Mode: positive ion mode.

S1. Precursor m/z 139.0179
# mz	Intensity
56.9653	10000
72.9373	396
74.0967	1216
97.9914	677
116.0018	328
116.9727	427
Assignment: Reads as inorganic or metal-containing ion. (p = 0.80). RT 4.6 min.

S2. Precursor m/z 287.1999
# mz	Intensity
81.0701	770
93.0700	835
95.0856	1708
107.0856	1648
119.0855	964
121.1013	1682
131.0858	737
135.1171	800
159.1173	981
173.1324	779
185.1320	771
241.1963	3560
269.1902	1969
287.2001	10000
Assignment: Neutral losses: H2O to 269.1902. Fragment formulas: 269.1902 C19H25O+, 95.0856 C7H11+. The ion is C19H27O2+. (p = 1.00). RT 4.6 min.

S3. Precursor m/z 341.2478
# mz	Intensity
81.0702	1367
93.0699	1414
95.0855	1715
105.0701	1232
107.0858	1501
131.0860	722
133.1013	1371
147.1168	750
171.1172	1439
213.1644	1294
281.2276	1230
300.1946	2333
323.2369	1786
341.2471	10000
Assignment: Neutral losses: H2O to 323.2369, C2H4O2 to 281.2276. Fragments with one fitting formula: 171.1172 C13H15+, 107.0858 C8H11+, 95.0855 C7H11+. No confident formula. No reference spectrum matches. RT 4.6 min.

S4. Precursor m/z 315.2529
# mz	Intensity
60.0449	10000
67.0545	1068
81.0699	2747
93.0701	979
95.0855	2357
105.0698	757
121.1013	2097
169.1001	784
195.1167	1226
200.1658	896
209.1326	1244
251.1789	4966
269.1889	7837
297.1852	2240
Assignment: Best ion formula, uncertain: C18H35O4+. A better scan would help confirm this. Some main peaks are unassigned, so the spectrum may be mixed. RT 4.6 min.

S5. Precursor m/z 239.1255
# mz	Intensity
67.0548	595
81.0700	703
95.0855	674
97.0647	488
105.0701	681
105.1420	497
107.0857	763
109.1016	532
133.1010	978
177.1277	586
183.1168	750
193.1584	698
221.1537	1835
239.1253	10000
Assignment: Best ion formula, uncertain: C11H20NaO4+. (p = 0.55). RT 4.6 min.
Structure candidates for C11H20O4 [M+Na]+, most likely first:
  Dimethyl azelate, COC(=O)CCCCCCCC(=O)OC (32%)
  10-Methoxy-10-oxodecanoic acid, COC(=O)CCCCCCCCC(=O)O (6%)
  something else (62%)

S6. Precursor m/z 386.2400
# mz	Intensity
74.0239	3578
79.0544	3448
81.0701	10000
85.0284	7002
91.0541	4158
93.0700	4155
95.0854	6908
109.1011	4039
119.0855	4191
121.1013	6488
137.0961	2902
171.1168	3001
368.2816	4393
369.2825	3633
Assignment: Fragments with one fitting formula: 95.0854 C7H11+, 85.0284 C4H5O2+, 81.0701 C6H9+. No confident formula. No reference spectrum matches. RT 4.6 min.

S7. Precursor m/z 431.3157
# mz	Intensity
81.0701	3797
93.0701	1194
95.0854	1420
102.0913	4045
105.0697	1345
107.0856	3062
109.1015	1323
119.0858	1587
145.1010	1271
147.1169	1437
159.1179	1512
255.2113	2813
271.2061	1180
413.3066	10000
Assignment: Neutral losses: H2O to 413.3066. [M+H-2H2O]+ of C27H46O6; probably CC(CCCC(CO)C(=O)O)C1CCC2C3C(O)CC4CC(O)CCC4(C)C3CC(O)C12C or a near isomer. Class: Steroids and steroid derivatives. (p = 0.85). RT 4.6 min.
Structure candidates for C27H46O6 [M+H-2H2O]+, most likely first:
  CC(CCCC(CO)C(=O)O)C1CCC2C3C(O)CC4CC(O)CCC4(C)C3CC(O)C12C (30%)
  CC(CCC(O)C(C)C(=O)O)C1CCC2C3C(O)CC4CC(O)CCC4(C)C3CC(O)C12C (7%)
  CC(CC(O)CC(C)C1CCC2C3C(O)CC4CC(O)CCC4(C)C3CC(O)C12C)C(=O)O (4%)
  something else (59%)

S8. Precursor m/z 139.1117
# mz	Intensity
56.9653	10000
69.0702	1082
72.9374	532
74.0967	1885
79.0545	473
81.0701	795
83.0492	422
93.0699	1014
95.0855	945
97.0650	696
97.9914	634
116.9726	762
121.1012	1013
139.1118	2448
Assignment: Neutral losses: H2O to 121.1012, C2H6O to 93.0699. The ion is C9H15O+. Some main peaks are unassigned, so the spectrum may be mixed. RT 4.6 min.

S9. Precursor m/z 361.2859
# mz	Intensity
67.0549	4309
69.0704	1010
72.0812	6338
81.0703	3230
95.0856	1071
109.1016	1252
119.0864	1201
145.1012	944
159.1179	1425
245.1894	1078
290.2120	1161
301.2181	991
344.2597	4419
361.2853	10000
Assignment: Neutral losses: NH3 to 344.2597. Assigned ions: 344.2597 C22H34NO2+, 81.0703 C6H9+, 72.0812 C4H10N+, 67.0549 C5H7+. Best ion formula, uncertain: C22H37N2O2+. (p = 0.50). RT 4.6 min.

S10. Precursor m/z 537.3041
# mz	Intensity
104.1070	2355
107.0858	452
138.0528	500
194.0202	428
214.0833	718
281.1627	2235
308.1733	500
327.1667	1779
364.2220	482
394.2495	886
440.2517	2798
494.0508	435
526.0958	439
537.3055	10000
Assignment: Likely formula C28H42N4O5 ([M+Na]+, ion C28H42N4NaO5+). Another ion of the same compound would help confirm this. (p = 0.78). RT 4.6 min.

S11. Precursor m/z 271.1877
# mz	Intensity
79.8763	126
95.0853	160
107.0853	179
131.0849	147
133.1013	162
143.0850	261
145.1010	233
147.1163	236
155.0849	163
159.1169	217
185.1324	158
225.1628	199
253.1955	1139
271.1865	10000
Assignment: No confident formula. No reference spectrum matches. RT 4.7 min.

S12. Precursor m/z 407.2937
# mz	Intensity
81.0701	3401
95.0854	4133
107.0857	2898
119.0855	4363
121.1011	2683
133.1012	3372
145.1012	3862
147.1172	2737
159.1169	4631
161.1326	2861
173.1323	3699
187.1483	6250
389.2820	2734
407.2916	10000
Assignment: Ranked ion formulas (unconfirmed): C28H39O2+ (score 0.83, explains 95%); C20H43N2O4S+ (score 0.16, explains 100%). Assuming C28H39O2+: assigned ions: 187.1483 C14H19+, 159.1169 C12H15+, 119.0855 C9H11+, 95.0854 C7H11+. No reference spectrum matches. RT 4.7 min.

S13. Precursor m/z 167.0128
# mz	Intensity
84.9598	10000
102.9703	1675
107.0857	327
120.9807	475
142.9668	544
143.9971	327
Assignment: Reads as inorganic or metal-containing ion. (p = 0.80). RT 4.7 min.

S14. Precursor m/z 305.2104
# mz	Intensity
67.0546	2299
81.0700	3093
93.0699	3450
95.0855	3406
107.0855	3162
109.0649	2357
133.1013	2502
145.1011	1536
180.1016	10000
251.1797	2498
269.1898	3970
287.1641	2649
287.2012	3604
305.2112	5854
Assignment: Neutral losses: H2O to 287.2012, 2 H2O to 269.1898, 3 H2O to 251.1797. Main product ions: 287.2012 C19H27O2+, 269.1898 C19H25O+, 107.0855 C8H11+, 95.0855 C7H11+, 93.0699 C7H9+, 81.0700 C6H9+. Likely formula C19H28O3 ([M+H]+, ion C19H29O3+). (p = 0.86). RT 4.7 min.
Structure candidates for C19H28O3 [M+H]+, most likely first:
  11-Ketoandrosterone, CC12CC(=O)C3C(CCC4CC(O)CCC43C)C1CCC2=O (41%)
  4,5-Epoxy-17beta-hydroxy-5-androstan-3-one, CC12CCC3C(CCC45OC4C(=O)CCC35C)C1CCC2O (6%)
  CC12CCC3C(CC(=O)C4=CC(O)CCC43C)C1CC(O)C2 (5%)
  CC1CC2=CC(=O)C(O)(O)CC2C2CCC3(C)CCCC3C12 (3%)
  something else (45%)

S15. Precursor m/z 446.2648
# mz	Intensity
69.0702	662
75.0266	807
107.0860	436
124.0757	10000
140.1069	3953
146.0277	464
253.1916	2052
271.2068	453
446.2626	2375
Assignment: Fragments with one fitting formula: 140.1069 C8H14NO+, 124.0757 C7H10NO+, 69.0702 C5H9+. No confident formula. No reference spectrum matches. RT 4.7 min.

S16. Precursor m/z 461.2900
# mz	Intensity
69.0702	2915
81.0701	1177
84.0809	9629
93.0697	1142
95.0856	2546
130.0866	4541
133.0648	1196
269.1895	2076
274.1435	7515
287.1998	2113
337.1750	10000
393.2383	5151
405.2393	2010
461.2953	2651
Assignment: Fragments with one fitting formula: 130.0866 C6H12NO2+, 84.0809 C5H10N+, 69.0702 C5H9+. No confident formula. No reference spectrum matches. RT 4.7 min.

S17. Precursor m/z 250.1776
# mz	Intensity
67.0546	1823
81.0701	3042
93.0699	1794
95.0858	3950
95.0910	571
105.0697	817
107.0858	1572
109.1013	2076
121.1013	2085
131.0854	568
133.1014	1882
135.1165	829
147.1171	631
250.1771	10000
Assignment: Likely formula C13H25NO2 ([M+Na]+, ion C13H25NNaO2+). Another ion of the same compound would help confirm this. (p = 0.80). RT 4.7 min.

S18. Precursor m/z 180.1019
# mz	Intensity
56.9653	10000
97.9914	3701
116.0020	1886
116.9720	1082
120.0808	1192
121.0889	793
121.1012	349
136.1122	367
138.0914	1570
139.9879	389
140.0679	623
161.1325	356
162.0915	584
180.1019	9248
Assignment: Neutral losses: C2H2O to 138.0914, C2H4O2 to 120.0808. The ion is C10H14NO2+. A better scan would help confirm this. Some main peaks are unassigned, so the spectrum may be mixed. RT 4.7 min.

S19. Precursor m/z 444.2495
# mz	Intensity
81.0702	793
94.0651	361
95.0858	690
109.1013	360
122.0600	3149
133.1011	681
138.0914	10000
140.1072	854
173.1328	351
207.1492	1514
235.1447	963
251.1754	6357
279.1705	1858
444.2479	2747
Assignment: Fragments with one fitting formula: 140.1072 C8H14NO+, 138.0914 C8H12NO+, 122.0600 C7H8NO+. Ranked ion formulas (unconfirmed): C24H34N3O5+ (score 0.75, explains 100%). Top candidate: [M+H]+ of C24H33N3O5. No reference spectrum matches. RT 4.7 min.

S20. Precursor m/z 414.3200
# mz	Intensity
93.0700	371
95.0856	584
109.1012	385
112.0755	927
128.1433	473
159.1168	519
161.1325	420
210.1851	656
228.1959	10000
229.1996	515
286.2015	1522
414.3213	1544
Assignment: Fragments with one fitting formula: 159.1168 C12H15+, 112.0755 C6H10NO+, 95.0856 C7H11+. Ranked ion formulas (unconfirmed): C23H44NO5+ (score 0.46, explains 95%). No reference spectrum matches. RT 4.7 min.

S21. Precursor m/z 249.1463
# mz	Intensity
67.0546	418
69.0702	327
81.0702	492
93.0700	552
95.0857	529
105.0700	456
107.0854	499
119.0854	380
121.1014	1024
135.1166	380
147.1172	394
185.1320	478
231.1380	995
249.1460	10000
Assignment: Likely formula C13H22O3 ([M+Na]+, ion C13H22NaO3+). Another ion of the same compound would help confirm this. (p = 0.77). RT 4.7 min.

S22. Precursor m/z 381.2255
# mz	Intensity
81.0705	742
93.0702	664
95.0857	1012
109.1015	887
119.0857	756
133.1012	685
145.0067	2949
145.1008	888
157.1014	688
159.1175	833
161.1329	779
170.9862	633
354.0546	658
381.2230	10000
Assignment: Best ion formula, uncertain: C19H34NaO6+. Another ion of the same compound would help confirm this. (p = 0.60). RT 4.7 min.

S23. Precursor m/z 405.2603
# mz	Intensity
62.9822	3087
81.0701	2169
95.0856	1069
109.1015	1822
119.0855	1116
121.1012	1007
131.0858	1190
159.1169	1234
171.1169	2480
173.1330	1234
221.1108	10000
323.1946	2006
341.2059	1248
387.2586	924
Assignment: Best ion formula, uncertain: C22H38NaO5+. A better scan would help confirm this. RT 4.8 min.

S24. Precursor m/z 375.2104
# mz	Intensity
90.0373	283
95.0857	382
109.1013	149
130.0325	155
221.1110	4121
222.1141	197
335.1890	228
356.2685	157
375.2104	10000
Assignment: Fragments with one fitting formula: 95.0857 C7H11+. Ranked ion formulas (unconfirmed): C21H31N2O2S+ (score 0.32, explains 70%). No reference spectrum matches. RT 4.8 min.

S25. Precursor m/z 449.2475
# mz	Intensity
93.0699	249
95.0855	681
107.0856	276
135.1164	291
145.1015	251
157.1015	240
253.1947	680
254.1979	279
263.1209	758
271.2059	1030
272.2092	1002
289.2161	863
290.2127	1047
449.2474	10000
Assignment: Fragments with one fitting formula: 135.1164 C10H15+, 107.0856 C8H11+, 95.0855 C7H11+. Ranked ion formulas (unconfirmed): C24H37N2O4S+ (score 0.19, explains 85%). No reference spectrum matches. RT 4.8 min.

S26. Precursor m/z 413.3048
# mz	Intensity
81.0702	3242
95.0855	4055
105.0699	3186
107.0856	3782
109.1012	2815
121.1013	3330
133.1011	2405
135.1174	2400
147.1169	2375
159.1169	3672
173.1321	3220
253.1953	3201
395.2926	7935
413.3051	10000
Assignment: Assigned ions: 173.1321 C13H17+, 159.1169 C12H15+, 121.1013 C9H13+, 107.0856 C8H11+, 95.0855 C7H11+, 81.0702 C6H9+. The ion is C27H41O3+. Class: Steroids and steroid derivatives. (p = 1.00). RT 4.8 min.

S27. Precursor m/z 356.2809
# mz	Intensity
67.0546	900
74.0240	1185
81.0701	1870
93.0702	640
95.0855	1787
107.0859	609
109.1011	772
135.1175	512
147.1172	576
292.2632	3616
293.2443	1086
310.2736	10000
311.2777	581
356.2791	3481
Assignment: Likely formula C20H37NO4 ([M+H]+, ion C20H38NO4+). A better scan would help confirm this. (p = 0.73). RT 4.8 min.
Structure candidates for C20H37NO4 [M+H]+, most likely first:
  NC(CCCCCCCCC=CCCCCCCCC(=O)O)C(=O)O (in silico) (10%)
  18-(carboxymethylamino)octadec-9-enoic acid, O=C(O)CCCCCCCC=CCCCCCCCCNCC(=O)O (8%)
  something else (82%)

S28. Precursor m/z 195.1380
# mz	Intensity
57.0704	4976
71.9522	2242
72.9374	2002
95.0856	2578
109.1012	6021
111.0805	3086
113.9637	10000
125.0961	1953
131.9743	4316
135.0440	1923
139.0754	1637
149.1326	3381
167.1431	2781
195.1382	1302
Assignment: Neutral losses: CO to 167.1431, CH2O2 to 149.1326, C4H8 to 139.0754. Peaks explained: 167.1431 C11H19O+, 149.1326 C11H17+, 111.0805 C7H11O+, 109.1012 C8H13+, 95.0856 C7H11+, 57.0704 C4H9+. Likely formula C12H18O2 ([M+H]+, ion C12H19O2+). (p = 0.73). RT 4.8 min.

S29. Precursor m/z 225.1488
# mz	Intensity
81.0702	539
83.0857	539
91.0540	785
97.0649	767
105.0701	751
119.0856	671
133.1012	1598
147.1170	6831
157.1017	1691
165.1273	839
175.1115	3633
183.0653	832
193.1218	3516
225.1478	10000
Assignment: Neutral losses: CH4O to 193.1218, C2H4O2 to 165.1273. Peaks explained: 175.1115 C12H15O+, 147.1170 C11H15+. Likely formula C13H20O3 ([M+H]+, ion C13H21O3+). (p = 0.74). RT 4.8 min.
Structure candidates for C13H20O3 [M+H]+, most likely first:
  Methyl jasmonate, CCC=CCC1C(=O)CCC1CC(=O)OC (6%)
  methyl 7-(5-oxocyclopenten-1-yl)heptanoate, COC(=O)CCCCCCC1=CCCC1=O (6%)
  something else (88%)

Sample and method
Organism: Mus musculus
Acquired on: Q Exactive
Preparation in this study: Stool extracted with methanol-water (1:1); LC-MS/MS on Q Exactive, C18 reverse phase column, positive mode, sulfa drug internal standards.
This injection: extract: methanol-water (1:1); method: C18 reverse phase, positive mode, Q Exactive; time: surgery; strain: C57BL/6N; sleep: sleep deprivation; latitude and longitude as deposited: 42.06 N, 87.67 W; material: stool; treatment: MV
Dataset: ONR Primary - Stool
Keywords: sleep, GNPS, ONR, Stool, Metabolomics
MassIVE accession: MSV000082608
